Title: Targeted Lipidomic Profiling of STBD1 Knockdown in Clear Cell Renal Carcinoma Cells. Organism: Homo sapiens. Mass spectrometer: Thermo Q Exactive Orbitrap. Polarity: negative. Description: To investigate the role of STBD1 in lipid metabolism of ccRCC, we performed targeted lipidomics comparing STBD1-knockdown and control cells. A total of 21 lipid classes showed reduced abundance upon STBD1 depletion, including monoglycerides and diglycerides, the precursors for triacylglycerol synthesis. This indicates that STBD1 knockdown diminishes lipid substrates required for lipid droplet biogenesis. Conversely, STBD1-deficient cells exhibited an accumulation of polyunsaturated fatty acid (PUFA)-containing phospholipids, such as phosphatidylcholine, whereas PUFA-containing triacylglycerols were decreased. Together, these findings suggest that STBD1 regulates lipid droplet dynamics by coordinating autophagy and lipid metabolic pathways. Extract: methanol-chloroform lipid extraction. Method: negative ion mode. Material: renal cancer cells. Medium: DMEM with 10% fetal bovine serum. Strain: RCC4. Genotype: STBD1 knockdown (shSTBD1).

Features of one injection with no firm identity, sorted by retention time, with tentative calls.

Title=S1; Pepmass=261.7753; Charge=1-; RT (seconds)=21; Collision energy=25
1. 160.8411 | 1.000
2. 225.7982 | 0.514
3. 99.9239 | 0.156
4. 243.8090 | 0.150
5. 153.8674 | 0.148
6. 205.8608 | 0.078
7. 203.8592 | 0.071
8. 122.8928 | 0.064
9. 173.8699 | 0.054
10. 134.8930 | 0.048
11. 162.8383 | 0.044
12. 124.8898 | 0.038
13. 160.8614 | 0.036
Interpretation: Likely inorganic or metal-containing ion.

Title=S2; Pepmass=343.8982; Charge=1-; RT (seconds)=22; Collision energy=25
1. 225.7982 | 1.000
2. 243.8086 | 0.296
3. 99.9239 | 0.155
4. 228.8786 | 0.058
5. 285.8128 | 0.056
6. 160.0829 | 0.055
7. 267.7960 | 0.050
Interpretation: Likely inorganic or metal-containing ion.

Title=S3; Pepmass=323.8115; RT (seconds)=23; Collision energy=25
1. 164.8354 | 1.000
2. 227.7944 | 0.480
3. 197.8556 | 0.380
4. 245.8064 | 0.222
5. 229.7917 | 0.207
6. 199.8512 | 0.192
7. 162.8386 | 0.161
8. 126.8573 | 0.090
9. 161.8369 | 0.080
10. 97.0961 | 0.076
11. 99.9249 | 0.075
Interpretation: Likely inorganic or metal-containing ion.

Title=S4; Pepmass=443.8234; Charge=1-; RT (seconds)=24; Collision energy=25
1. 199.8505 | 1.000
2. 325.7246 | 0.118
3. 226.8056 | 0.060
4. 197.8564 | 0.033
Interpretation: Likely inorganic or metal-containing ion.

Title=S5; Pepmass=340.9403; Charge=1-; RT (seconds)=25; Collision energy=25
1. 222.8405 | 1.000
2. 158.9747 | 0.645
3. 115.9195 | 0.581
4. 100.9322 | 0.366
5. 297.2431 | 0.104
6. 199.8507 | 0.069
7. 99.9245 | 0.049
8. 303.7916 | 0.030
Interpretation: Likely inorganic or metal-containing ion.

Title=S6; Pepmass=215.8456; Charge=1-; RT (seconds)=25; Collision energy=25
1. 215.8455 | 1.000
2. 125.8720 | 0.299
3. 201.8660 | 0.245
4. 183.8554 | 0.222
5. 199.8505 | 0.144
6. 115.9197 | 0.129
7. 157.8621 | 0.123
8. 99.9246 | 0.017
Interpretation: Likely inorganic or metal-containing ion.

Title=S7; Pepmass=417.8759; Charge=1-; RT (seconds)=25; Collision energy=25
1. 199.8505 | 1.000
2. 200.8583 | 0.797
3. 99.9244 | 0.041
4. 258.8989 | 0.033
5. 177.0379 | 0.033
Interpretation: Likely inorganic or metal-containing ion.

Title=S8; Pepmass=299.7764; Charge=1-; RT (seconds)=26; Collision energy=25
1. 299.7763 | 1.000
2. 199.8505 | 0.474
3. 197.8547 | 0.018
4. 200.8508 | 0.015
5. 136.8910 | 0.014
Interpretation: Likely inorganic or metal-containing ion.

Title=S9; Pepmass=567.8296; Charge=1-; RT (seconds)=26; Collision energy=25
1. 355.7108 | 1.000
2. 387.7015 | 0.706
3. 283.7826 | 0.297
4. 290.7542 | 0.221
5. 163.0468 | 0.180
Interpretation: Likely inorganic or metal-containing ion.

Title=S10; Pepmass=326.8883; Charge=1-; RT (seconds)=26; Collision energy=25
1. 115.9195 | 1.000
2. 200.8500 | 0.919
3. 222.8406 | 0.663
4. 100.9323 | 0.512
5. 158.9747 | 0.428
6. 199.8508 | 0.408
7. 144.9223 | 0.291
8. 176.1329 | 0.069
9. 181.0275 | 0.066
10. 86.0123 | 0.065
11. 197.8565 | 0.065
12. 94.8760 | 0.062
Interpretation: Likely inorganic or metal-containing ion.

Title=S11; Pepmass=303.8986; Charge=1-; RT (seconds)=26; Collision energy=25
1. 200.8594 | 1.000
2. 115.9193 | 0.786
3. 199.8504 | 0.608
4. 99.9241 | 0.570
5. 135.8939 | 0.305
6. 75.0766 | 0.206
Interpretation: Likely inorganic or metal-containing ion.

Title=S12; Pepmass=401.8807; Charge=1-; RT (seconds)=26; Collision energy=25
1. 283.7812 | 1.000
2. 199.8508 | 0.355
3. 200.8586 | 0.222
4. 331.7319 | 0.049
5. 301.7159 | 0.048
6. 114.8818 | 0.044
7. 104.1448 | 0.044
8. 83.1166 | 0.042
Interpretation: Likely inorganic or metal-containing ion.

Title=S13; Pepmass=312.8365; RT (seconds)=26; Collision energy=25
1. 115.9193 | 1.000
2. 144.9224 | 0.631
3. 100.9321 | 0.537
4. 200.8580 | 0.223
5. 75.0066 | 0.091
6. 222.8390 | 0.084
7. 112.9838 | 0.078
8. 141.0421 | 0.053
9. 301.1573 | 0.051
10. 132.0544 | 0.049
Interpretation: Likely inorganic or metal-containing ion.

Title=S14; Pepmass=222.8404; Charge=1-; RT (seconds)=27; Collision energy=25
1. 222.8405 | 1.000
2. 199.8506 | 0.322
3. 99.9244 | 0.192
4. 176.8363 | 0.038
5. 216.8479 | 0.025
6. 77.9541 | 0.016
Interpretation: Likely inorganic or metal-containing ion.

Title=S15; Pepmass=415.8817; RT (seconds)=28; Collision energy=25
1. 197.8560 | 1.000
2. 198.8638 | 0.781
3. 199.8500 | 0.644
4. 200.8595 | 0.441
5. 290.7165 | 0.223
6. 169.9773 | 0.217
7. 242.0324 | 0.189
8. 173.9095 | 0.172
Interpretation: Likely inorganic or metal-containing ion.

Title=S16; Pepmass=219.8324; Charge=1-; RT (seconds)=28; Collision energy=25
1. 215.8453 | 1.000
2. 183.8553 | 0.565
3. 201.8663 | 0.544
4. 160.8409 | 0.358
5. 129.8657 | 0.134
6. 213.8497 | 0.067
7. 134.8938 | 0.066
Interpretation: Likely inorganic or metal-containing ion.

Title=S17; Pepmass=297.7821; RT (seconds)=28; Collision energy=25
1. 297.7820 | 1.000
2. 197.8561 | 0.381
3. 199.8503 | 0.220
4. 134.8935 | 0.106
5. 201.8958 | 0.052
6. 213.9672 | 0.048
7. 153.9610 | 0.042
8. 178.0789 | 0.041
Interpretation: Likely inorganic or metal-containing ion.

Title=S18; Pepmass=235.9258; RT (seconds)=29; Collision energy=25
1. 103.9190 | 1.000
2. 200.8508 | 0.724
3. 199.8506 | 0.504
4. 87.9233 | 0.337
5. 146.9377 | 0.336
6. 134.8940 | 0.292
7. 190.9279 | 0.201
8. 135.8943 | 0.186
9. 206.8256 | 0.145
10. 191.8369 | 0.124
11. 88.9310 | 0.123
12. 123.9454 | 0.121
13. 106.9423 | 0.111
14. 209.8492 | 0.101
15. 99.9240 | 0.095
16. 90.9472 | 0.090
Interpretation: Likely inorganic or metal-containing ion.

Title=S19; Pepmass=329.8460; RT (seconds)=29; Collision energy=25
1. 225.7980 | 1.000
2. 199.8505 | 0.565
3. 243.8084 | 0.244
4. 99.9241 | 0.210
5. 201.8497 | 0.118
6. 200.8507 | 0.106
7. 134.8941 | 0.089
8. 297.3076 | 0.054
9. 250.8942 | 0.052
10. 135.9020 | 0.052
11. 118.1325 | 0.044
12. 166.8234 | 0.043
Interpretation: Likely inorganic or metal-containing ion.
